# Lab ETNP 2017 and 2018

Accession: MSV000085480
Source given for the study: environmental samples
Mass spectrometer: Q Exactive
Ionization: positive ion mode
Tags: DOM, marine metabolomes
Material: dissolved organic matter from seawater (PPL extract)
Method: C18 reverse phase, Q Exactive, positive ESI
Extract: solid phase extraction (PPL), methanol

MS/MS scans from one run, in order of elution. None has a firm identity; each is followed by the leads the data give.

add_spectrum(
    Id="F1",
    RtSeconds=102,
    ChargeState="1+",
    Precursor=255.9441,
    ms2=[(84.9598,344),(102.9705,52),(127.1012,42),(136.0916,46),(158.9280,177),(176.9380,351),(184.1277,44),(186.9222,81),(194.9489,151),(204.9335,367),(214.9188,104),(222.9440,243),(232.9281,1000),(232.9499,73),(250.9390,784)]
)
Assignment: Reads as inorganic or metal-containing ion.

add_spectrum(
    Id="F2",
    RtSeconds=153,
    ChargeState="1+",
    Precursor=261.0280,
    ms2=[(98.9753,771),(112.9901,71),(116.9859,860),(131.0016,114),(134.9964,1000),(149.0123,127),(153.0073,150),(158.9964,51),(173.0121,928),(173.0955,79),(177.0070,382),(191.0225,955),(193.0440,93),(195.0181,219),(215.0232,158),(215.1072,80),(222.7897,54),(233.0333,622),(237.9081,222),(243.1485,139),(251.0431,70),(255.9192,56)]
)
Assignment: Reads as calcium adduct ion (CaC8H13O7+).

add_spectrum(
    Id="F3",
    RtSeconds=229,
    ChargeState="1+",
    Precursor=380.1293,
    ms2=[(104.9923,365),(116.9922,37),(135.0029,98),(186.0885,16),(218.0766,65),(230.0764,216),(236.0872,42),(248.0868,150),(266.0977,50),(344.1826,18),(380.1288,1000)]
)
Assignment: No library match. Candidate ion formulas, none certain: C13H22N3O10+ 0.58. If right, neutral C13H21N3O10, [M+H]+. Under C13H22N3O10+: fragment formulas: 266.0977 C8H16N3O7+, 248.0868 C8H14N3O6+, 236.0872 C7H14N3O6+, 230.0764 C8H12N3O5+, 218.0766 C7H12N3O5+, 135.0029 C2H3N2O5+, 116.9922 C2HN2O4+. Losses from the precursor: C5H8O4 to 248.0868, C6H10O5 to 218.0766.

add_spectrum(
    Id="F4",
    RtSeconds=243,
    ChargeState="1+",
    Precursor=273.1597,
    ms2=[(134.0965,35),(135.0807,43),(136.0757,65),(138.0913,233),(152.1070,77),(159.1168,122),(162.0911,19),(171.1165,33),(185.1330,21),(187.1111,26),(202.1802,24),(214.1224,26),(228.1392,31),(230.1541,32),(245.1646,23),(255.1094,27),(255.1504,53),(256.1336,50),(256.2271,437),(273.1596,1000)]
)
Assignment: Likely formula C16H20N2O2 ([M+H]+, ion C16H21N2O2+).
Peak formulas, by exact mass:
- 273.1596: C16H21N2O2+ (precursor)
- 256.1336: C16H18NO2+
- 255.1504: C16H19N2O+
- 245.1646: C15H21N2O+
- 230.1541: C15H20NO+
- 228.1392: C15H18NO+
- 214.1224: C14H16NO+
- 187.1111: C13H15O+
- 185.1330: C14H17+
- 171.1165: C13H15+
- 162.0911: C10H12NO+
- 159.1168: C12H15+
- 152.1070: C9H14NO+
- 138.0913: C8H12NO+
- 136.0757: C8H10NO+
- 135.0807: C9H11O+
- 134.0965: C9H12N+

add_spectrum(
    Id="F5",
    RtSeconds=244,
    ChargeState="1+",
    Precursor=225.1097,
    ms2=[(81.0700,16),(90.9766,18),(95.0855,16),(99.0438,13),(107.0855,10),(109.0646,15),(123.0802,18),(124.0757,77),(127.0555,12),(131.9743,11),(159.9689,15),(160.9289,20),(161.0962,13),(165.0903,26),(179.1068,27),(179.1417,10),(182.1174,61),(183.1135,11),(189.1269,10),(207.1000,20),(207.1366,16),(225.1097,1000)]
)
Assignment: Best ion formula, uncertain: C10H18NaO4+. This spectrum alone may not be enough to confirm it.

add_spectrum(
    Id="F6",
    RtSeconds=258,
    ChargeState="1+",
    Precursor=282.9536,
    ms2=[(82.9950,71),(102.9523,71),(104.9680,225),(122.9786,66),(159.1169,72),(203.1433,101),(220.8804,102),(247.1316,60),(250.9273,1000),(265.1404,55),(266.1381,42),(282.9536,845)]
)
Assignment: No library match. Formula: undetermined. Losses from the precursor: CH4O to 250.9273.

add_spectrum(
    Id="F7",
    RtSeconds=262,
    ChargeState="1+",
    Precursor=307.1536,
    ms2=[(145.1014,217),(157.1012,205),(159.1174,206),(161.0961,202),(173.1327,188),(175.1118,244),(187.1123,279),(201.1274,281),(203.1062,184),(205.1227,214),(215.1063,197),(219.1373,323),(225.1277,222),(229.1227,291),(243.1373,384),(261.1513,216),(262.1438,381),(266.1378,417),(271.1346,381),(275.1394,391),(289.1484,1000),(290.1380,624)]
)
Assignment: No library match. Formula: undetermined. Losses from the precursor: CH2O2 + H2O to 243.1373, C5H8O4 to 175.1118, C6H10O4 to 161.0961, C6H10O5 to 145.1014. By mass alone: 173.1327 C13H17+, 159.1174 C12H15+, 157.1012 C12H13+, 145.1014 C11H13+.

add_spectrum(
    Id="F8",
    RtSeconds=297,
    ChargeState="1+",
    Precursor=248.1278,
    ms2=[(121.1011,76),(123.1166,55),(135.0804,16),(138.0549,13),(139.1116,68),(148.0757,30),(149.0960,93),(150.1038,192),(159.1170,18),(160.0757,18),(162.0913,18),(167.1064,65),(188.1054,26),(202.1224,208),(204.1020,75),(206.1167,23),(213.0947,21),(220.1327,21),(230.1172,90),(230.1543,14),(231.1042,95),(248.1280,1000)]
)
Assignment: Likely formula C14H17NO3 ([M+H]+, ion C14H18NO3+).
Peak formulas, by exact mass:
- 248.1280: C14H18NO3+ (precursor)
- 230.1172: C14H16NO2+
- 220.1327: C13H18NO2+
- 206.1167: C12H16NO2+
- 204.1020: C12H14NO2+
- 202.1224: C13H16NO+
- 167.1064: C10H15O2+
- 162.0913: C10H12NO+
- 160.0757: C10H10NO+
- 159.1170: C12H15+
- 150.1038: C10H14O+•
- 149.0960: C10H13O+
- 148.0757: C9H10NO+
- 139.1116: C9H15O+
- 138.0549: C7H8NO2+
- 135.0804: C9H11O+
- 123.1166: C9H15+
- 121.1011: C9H13+

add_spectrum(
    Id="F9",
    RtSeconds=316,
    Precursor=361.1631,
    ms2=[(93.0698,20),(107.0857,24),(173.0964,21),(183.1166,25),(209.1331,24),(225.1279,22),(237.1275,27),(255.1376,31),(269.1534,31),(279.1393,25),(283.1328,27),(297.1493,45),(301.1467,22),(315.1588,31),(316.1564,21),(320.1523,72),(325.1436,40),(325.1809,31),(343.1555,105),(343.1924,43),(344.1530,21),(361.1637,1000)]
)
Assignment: Likely formula C20H24O6 ([M+H]+, ion C20H25O6+).
Peak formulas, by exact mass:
- 361.1637: C20H25O6+ (precursor)
- 343.1555: C20H23O5+
- 325.1436: C20H21O4+
- 315.1588: C19H23O4+
- 297.1493: C19H21O3+
- 283.1328: C18H19O3+
- 279.1393: C19H19O2+
- 269.1534: C18H21O2+
- 255.1376: C17H19O2+
- 237.1275: C17H17O+
- 225.1279: C16H17O+
- 209.1331: C16H17+
- 183.1166: C14H15+
- 173.0964: C12H13O+
- 107.0857: C8H11+
- 93.0698: C7H9+

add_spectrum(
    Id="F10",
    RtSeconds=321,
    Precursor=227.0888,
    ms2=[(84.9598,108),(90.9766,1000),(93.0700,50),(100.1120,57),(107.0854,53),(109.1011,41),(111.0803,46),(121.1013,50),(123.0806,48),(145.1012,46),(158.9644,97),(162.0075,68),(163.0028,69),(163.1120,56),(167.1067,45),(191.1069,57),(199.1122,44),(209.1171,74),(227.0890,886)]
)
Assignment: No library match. Formula: undetermined.

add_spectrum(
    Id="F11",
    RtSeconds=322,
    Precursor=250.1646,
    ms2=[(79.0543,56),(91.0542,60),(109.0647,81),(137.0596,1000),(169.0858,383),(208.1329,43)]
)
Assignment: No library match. Candidate ion formulas, none certain: C11H24NO5+ 0.84. Under C11H24NO5+: main product ions: 169.0858 C9H13O3+, 137.0596 C8H9O2+, 109.0647 C7H9O+, 91.0542 C7H7+, 79.0543 C6H7+.

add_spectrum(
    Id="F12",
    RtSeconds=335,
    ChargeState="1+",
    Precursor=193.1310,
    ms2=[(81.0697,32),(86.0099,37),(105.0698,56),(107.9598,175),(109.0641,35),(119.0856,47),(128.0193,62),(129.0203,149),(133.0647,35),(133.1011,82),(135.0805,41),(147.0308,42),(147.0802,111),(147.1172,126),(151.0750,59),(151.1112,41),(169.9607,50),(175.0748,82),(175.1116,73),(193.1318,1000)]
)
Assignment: Best ion formula, uncertain: C9H18N2NaO+. Another ion of the same compound would help confirm this.

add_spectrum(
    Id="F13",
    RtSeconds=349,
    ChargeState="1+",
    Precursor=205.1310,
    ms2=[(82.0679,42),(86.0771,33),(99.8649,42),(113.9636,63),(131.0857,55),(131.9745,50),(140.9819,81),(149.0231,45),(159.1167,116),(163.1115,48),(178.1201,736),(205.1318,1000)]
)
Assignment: Best ion formula, uncertain: C10H18N2NaO+. This scan alone may not settle the call.
Peak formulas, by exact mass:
- 205.1318: C10H18N2NaO+ (precursor)
- 178.1201: C9H17NNaO+
- 131.0857: C10H11+

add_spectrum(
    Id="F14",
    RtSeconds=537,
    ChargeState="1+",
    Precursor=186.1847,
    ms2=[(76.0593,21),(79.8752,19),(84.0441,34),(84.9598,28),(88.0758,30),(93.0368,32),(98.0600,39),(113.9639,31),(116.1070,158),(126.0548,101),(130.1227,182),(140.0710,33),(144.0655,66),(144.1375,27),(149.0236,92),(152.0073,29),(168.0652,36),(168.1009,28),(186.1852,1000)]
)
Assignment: Best ion formula, uncertain: C11H24NO+. This scan alone may not settle the call.

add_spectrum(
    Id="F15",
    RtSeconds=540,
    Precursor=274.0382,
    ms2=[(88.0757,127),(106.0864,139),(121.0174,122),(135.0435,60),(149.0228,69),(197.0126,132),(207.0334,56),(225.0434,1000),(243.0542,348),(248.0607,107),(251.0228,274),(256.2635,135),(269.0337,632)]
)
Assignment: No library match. Formula: undetermined. By mass alone: 88.0757 C4H10NO+.

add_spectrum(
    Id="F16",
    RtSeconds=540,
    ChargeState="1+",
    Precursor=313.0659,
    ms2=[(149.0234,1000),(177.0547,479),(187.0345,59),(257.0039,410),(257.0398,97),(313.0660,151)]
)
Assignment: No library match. Candidate ion formulas, none certain: C12H13N2O8+ 0.49. Losses from the precursor: C4H8 to 257.0039.

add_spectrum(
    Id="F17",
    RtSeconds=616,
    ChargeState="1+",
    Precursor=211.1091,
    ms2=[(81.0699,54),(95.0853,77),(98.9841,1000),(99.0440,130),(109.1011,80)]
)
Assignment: Likely formula C8H19O4P ([M+H]+, ion C8H20O4P+).
Peak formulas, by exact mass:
- 109.1011: C8H13+
- 98.9841: H4O4P+
- 95.0853: C7H11+
- 81.0699: C6H9+

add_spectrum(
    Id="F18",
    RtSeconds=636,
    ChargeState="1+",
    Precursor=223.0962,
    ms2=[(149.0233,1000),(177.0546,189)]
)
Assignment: [M+H]+ of C12H14O4; best candidate, uncertain: Diethyl phthalate, CCOC(=O)c1ccccc1C(=O)OCC. Class: Benzene and substituted derivatives.
Candidates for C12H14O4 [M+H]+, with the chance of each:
- Diethyl phthalate, CCOC(=O)c1ccccc1C(=O)OCC 66%
- Monobutyl phthalate, CCCCOC(=O)c1ccccc1C(=O)O 10%
- none of these 24%
Peak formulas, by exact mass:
- 177.0546: C10H9O3+
- 149.0233: C8H5O3+

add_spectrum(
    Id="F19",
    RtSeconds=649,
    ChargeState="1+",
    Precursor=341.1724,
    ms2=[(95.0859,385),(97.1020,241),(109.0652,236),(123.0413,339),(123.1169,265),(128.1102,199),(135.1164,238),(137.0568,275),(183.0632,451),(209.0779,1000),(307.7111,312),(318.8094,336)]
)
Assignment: Best ion formula, uncertain: C19H26NaO4+.
Candidates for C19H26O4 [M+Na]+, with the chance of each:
- COc1cc(C2OCC3(CO)C(C)C=C(C)C2C3C)ccc1O 11%
- 4-(4-nonylphenyl)-2,4-dioxobutanoic acid, CCCCCCCCCc1ccc(C(=O)CC(=O)C(=O)O)cc1 3%
- none of these 86%
Peak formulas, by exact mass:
- 209.0779: C9H14NaO4+
- 183.0632: C7H12NaO4+
- 137.0568: C6H10NaO2+
- 135.1164: C10H15+
- 123.1169: C9H15+
- 123.0413: C5H8NaO2+
- 109.0652: C7H9O+
- 97.1020: C7H13+
- 95.0859: C7H11+

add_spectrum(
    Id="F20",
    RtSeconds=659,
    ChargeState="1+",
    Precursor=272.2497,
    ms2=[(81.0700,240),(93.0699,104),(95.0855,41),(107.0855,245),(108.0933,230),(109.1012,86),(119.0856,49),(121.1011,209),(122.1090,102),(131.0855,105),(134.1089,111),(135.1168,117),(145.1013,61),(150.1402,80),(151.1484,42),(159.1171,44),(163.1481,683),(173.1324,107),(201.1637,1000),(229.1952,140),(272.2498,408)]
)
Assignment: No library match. Formula: undetermined.

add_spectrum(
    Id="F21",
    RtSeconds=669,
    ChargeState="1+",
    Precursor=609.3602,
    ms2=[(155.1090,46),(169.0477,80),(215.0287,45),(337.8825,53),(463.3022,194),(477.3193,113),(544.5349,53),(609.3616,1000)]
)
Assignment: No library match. Formula: undetermined. Losses from the precursor: C5H8O4 to 477.3193, C6H10O4 to 463.3022.

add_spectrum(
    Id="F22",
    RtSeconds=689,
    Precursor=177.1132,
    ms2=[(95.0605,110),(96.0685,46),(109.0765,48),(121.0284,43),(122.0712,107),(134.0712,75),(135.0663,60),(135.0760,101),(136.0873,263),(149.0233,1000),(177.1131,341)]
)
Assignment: Likely formula C9H12N4 ([M+H]+, ion C9H13N4+). Much of the strong signal is not assigned to this ion.
